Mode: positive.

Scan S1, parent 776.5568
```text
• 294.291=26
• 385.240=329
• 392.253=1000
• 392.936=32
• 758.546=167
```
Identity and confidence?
Best ion formula, uncertain: C45H79NO7P+. A better scan would help confirm this. Retention 1288 s.

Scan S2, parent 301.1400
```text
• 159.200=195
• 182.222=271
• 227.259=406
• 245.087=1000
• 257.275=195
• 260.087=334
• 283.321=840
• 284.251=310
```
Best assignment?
Best ion formula, uncertain: C16H22NaO4+. A better scan would help confirm this. Retention 1296 s.

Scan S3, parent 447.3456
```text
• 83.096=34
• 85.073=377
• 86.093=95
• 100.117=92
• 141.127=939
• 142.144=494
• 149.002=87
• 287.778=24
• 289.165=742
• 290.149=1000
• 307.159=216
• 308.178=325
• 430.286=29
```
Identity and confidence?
Best ion formula, uncertain: C28H47O4+. Much of the strong signal is not assigned to this ion. Retention 1297 s.

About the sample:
Mass spectrometer: LTQ Velos ETD
Method: lipidomics LC-MS/MS positive mode
Run type: pooled QC
Study: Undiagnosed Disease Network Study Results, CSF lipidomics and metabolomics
